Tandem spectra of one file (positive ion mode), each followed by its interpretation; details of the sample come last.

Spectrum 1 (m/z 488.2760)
strong (>30%): 86.0966 [C5H12N+] 116.0708 [C5H10NO2+]
medium (5-30%): 70.0655 [C4H8N+] 117.0741
weak (<5%): 69.0703 [C5H9+] 87.0999
-> Tentative composition C26H38N3O6+. Eluted at 263 s.

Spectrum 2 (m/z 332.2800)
strong (>30%): 109.1013 [C8H13+] 149.0600 155.1069 [C9H15O2+] 173.1174 [C9H17O3+] 249.1852 281.2115
medium (5-30%): 67.0547 [C5H7+] 69.0703 [C5H9+] 81.0701 [C6H9+] 83.0857 [C6H11+] 95.0856 [C7H11+] 119.0857 [C9H11+] 121.1013 137.0963 [C9H13O+] 156.1103 161.1327 [C12H17+] 174.1207 179.1432 [C12H19O+]
-> Probably FA 18:1;O2, C18H34O4, as [M+NH4]+. Eluted at 259 s.

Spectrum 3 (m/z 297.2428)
strong (>30%): 67.0547 [C5H7+] 81.0701 [C6H9+] 95.0856 [C7H11+] 109.1013 [C8H13+] 121.1013 279.2322 [C18H31O2+]
medium (5-30%): 69.0703 [C5H9+] 71.0495 [C4H7O+] 83.0857 [C6H11+] 93.0700 [C7H9+] 97.1013 [C7H13+] 107.0856 [C8H11+] 123.1169 [C9H15+] 133.1013 135.1170 147.1170 [C11H15+] 161.1327 [C12H17+] 261.2216 [C18H29O+]
-> Tentatively the lipid FA 18:1;O2 (C18H34O4, [M+H-H2O]+). Eluted at 265 s.

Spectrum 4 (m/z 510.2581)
strong (>30%): 81.0703 [C6H9+] 95.0857 [C7H11+] 107.0857 [C8H11+] 109.1014 [C8H13+] 138.0527 [C5H9NNaO2+] 149.0964 [C10H13O+] 189.1278 [C13H17O+] 271.1812 [C17H23N2O+] 510.2579 [precursor]
medium (5-30%): 69.0703 [C5H9+] 121.1013 123.1170 [C9H15+] 135.1170 147.1171 [C11H15+] 149.1328 [C11H17+] 254.1155 [C14H17NNaO2+] 300.1210 [C15H19NNaO4+] 413.2059 [C21H30N2NaO5+]
-> Likely formula C26H37N3O6 ([M+Na]+, ion C26H37N3NaO6+). A better scan would help confirm this. Eluted at 264 s.

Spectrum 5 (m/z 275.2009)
strong (>30%): 60.0449 81.0701 [C6H9+] 95.0857 [C7H11+] 119.0857 [C9H11+] 121.1014 131.0858 [C10H11+] 133.1014 135.0807 [C9H11O+] 145.1013 [C11H13+] 159.1169 [C12H15+] 173.1327 [C13H17+] 256.2638 275.2012 [precursor]
medium (5-30%): 83.0857 [C6H11+] 105.0700 [C8H9+] 107.0856 [C8H11+] 109.1014 [C8H13+] 135.1171
-> Ion formula C18H27O2+; adduct and structure open. Eluted at 266 s.

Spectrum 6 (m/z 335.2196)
strong (>30%): 335.2196 [precursor]
medium (5-30%): 121.1014 249.1852 [C16H25O2+] 250.1887 281.2115 [C17H29O3+] 282.2148
weak (<5%): 69.0702 [C5H9+] 81.0701 [C6H9+] 93.0701 [C7H9+] 95.0856 [C7H11+] 107.0856 [C8H11+] 109.1014 [C8H13+] 133.1014 135.1170 151.1119 [C10H15O+] 195.0652 213.1640 [C16H21+] 231.1751 [C16H23O+]
-> Likely formula C18H32O4 ([M+Na]+, ion C18H32NaO4+). Eluted at 263 s.

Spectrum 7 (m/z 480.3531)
strong (>30%): 95.0857 [C7H11+] 149.0963 [C10H13O+] 175.1120 [C12H15O+] 189.1276 [C13H17O+] 206.1027 [C8H16NO5+] 462.3433 [C24H48NO7+]
medium (5-30%): 60.0449 [C2H6NO+] 69.0703 [C5H9+] 81.0701 [C6H9+] 86.0602 [C4H8NO+] 93.0700 [C7H9+] 97.0286 [C5H5O2+] 107.0857 [C8H11+] 109.1014 [C8H13+] 123.1170 [C9H15+] 203.0528 342.3011 [C20H40NO3+] 444.3321 [C24H46NO6+]
-> Ion formula C24H50NO8+; adduct and structure open. A better scan would help confirm this. Eluted at 266 s.

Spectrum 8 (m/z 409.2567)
strong (>30%): 279.2322 [C18H31O2+] 409.2563 [precursor]
medium (5-30%): 57.0704 [C4H9+] 67.0546 [C5H7+] 81.0701 [C6H9+] 93.0700 [C7H9+] 95.0857 [C7H11+] 107.0857 [C8H11+] 109.1013 [C8H13+] 114.0915 121.1014 126.0221 127.1119 [C8H15O+] 131.1181 135.1170 169.1225 [C10H17O2+] 311.2582 [C19H35O3+] 361.2049
-> Likely formula C21H38O6 ([M+Na]+, ion C21H38NaO6+). Another ion of the same compound would help confirm this. Eluted at 266 s.

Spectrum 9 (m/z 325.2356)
strong (>30%): 81.0701 [C6H9+] 83.0857 [C6H11+] 95.0856 [C7H11+] 109.1013 [C8H13+] 121.1013 325.2352 [precursor]
medium (5-30%): 55.0548 [C4H7+] 57.0704 [C4H9+] 67.0546 [C5H7+] 69.0703 [C5H9+] 97.1013 [C7H13+] 107.0857 [C8H11+] 123.1170 [C9H15+] 135.1170 137.1327 [C10H17+] 149.1327 [C11H17+] 181.1225 307.2634
-> Tentative composition C17H34NaO4+. Eluted at 265 s.

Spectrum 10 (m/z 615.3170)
strong (>30%): 162.0552 [C9H8NO2+] 190.0501 [C10H8NO3+] 208.0607 [C10H10NO4+]
medium (5-30%): 163.0585 202.0840 [C10H13NNaO2+] 209.0642 313.1525 [C16H22N2NaO3+] 355.2639 [C24H35O2+]
-> [M+Na]+ of C33H44N4O6; best candidate, uncertain: Urobilinogen, CCC1=C(C)C(Cc2[nH]c(Cc3[nH]c(CC4NC(=O)C(C)=C4CC)c(C)c3CCC(=O)O)c(CCC(=O)O)c2C)NC1=O. A better scan would help confirm this. Eluted at 262 s.
Possible structures for C33H44N4O6 [M+Na]+ (probability): Urobilinogen, CCC1=C(C)C(Cc2[nH]c(Cc3[nH]c(CC4NC(=O)C(C)=C4CC)c(C)c3CCC(=O)O)c(CCC(=O)O)c2C)NC1=O (0.60); CCC1=C(C)C(Cc2[nH]c(Cc3[nH]c(CC4NC(=O)C(CC)=C4C)c(C)c3CCC(=O)O)c(CCC(=O)O)c2C)NC1=O (0.06); not listed (0.34)

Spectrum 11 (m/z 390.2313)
strong (>30%): 67.0546 [C5H7+] 79.0545 [C6H7+] 81.0701 [C6H9+] 93.0700 [C7H9+] 95.0856 [C7H11+] 107.0856 [C8H11+] 121.1013 133.1013 135.1170 149.1327 [C11H17+] 291.2321 [C19H31O2+]
medium (5-30%): 85.0286 [C4H5O2+] 109.1013 [C8H13+] 119.0857 [C9H11+] 147.1170 [C11H15+] 149.0235 [C8H5O3+] 159.1170 [C12H15+] 161.1327 [C12H17+]
-> Tentative composition C19H36NO5S+. Another ion of the same compound would help confirm this. Eluted at 262 s.

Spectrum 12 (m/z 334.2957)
strong (>30%): 69.0703 [C5H9+] 81.0701 [C6H9+] 83.0858 [C6H11+] 95.0856 [C7H11+] 97.1013 [C7H13+] 109.1013 [C8H13+] 111.1170 [C8H15+] 121.1013 135.1170 147.1170 [C11H15+] 149.1328 [C11H17+] 245.2267 [C18H29+] 249.1852 263.2372 [C18H31O+] 281.2115 281.2478 [C18H33O2+]
medium (5-30%): 107.0856 [C8H11+] 161.1327 [C12H17+]
-> Likely 9,10-Dihydroxystearic acid, CCCCCCCCC(O)C(O)CCCCCCCC(=O)O or a close isomer (C18H36O4, [M+NH4]+). Eluted at 258 s.
Possible structures for C18H36O4 [M+NH4]+ (probability): 9,10-Dihydroxystearic acid, CCCCCCCCC(O)C(O)CCCCCCCC(=O)O (0.47); 9,18-dihydroxyoctadecanoic acid, O=C(O)CCCCCCCC(O)CCCCCCCCCO (0.05); 10,11-dihydroxy stearic acid, CCCCCCCC(O)C(O)CCCCCCCCC(=O)O (0.04); 10,18-dihydroxyoctadecanoic acid, O=C(O)CCCCCCCCC(O)CCCCCCCCO (0.04); 8,10-dihydroxyoctadecanoic acid, CCCCCCCCC(O)CC(O)CCCCCCC(=O)O (0.03); not listed (0.37)

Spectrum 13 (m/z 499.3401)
strong (>30%): 126.0222 151.0756 [C9H11O2+] 499.3398 [precursor]
medium (5-30%): 69.0703 [C5H9+] 81.0702 [C6H9+] 89.0599 93.0700 [C7H9+] 95.0856 [C7H11+] 105.0701 [C8H9+] 107.0856 [C8H11+] 109.1015 [C8H13+] 121.1014 133.1014 135.1171 147.1171 [C11H15+] 191.1069 [C12H15O2+] 427.3215 [C28H43O3+] 445.3309 [C28H45O4+]
-> Likely formula C29H48O5 ([M+Na]+, ion C29H48NaO5+). A better scan would help confirm this. Eluted at 263 s.
Possible structures for C29H48O5 [M+Na]+ (probability): CC1=C(C)C(=O)C(CCC(C)(O)CCCC(C)CCCC(C)CCCC(C)C(=O)O)=C(C)C1=O (0.12); Cc1c(C)c2c(c(C)c1O)CCC(C)(CCCC(C)CCCC(C)(O)CCCC(C)C(=O)O)O2 (in silico) (0.07); not listed (0.81)

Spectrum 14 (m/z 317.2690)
strong (>30%): 55.0548 [C4H7+] 69.0703 [C5H9+] 81.0701 [C6H9+] 83.0857 [C6H11+] 95.0856 [C7H11+] 97.1013 [C7H13+] 109.1014 [C8H13+] 111.1170 [C8H15+] 121.1013 245.2267 [C18H29+] 263.2372 [C18H31O+]
medium (5-30%): 57.0704 [C4H9+] 67.0546 [C5H7+] 133.1014 135.1170 147.1170 [C11H15+] 149.1327 [C11H17+] 281.2478 [C18H33O2+]
-> Likely 9,10-Dihydroxystearic acid, CCCCCCCCC(O)C(O)CCCCCCCC(=O)O or a close isomer (C18H36O4, [M+H]+). Eluted at 257 s.

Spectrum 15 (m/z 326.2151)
strong (>30%): 81.0701 [C6H9+] 95.0856 [C7H11+] 109.1013 [C8H13+] 121.1013 122.0272 [C3H8NO2S+] 149.1327 [C11H17+]
medium (5-30%): 67.0546 [C5H7+] 69.0703 [C5H9+] 79.0545 [C6H7+] 83.0857 [C6H11+] 93.0700 [C7H9+] 97.1013 [C7H13+] 107.0856 [C8H11+] 123.1169 [C9H15+] 135.1170 137.1327 [C10H17+] 147.1171 [C11H15+] 205.1953 [C15H25+]
-> [M+H]+ of C18H31NO2S; best candidate, uncertain: S-farnesylcysteine, CC(C)=CCCC(C)=CCCC(C)=CCSCC(N)C(=O)O. Eluted at 260 s.
Possible structures for C18H31NO2S [M+H]+ (probability): S-farnesylcysteine, CC(C)=CCCC(C)=CCCC(C)=CCSCC(N)C(=O)O (0.70); CC(C)=CCCC(C)=CCCC(C)=CCNC(CS)C(=O)O (0.08); not listed (0.22)

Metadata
Source: Mus musculus
Mass spectrometer: Q Exactive
Study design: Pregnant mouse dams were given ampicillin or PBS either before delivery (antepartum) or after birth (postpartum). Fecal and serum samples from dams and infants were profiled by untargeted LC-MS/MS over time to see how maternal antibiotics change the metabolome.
Method: C18 positive mode DDA Q Exactive
Material: feces
Study: Maternal Infant Mouse Antibiotics
